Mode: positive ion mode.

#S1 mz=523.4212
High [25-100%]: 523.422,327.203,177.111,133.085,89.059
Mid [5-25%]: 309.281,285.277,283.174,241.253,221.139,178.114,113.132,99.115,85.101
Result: Fragments with one fitting formula: 113.132 C8H17+, 89.059 C4H9O2+, 85.101 C6H13+. Ranked ion formulas (unconfirmed): C28H59O8+ 0.33. RT = 7.1 min

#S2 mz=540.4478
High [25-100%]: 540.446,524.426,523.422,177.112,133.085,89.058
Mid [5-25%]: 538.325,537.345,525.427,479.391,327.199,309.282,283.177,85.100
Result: Best ion formula, uncertain: C28H62NO8+. A better scan would help confirm this. RT = 7.1 min

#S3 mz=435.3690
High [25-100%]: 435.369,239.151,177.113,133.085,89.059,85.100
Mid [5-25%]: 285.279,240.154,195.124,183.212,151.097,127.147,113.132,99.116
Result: Fragments with one fitting formula: 113.132 C8H17+, 99.116 C7H15+, 85.100 C6H13+. RT = 7.1 min

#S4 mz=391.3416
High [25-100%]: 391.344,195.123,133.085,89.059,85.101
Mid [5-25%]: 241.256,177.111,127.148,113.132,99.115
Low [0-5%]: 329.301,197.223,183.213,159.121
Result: Fragments with one fitting formula: 133.085 C6H13O3+, 127.148 C9H19+, 113.132 C8H17+, 89.059 C4H9O2+, 85.101 C6H13+. RT = 7.2 min

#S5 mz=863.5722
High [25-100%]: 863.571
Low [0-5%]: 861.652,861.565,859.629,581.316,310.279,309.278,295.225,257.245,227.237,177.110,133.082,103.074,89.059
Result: Best ion formula, uncertain: C45H83O15+. RT = 7.2 min

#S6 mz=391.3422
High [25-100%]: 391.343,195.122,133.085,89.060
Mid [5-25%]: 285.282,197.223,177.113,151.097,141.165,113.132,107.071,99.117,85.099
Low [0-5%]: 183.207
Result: Ranked ion formulas (unconfirmed): C22H47O5+ 0.57. Top candidate: [M+H]+ of C22H46O5. Assuming C22H47O5+: main product ions: 195.122 C8H19O5+, 151.097 C6H15O4+, 113.132 C8H17+, 107.071 C4H11O3+, 99.117 C7H15+. RT = 7.2 min

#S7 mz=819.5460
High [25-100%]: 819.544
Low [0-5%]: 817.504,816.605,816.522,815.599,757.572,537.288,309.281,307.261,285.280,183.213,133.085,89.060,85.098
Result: Best ion formula, uncertain: C43H79O14+. RT = 7.2 min

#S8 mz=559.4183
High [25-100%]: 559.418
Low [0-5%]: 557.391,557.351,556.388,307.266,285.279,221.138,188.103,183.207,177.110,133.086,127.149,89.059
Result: Best ion formula, uncertain: C29H60NaO8+. A better scan would help confirm this. RT = 7.2 min
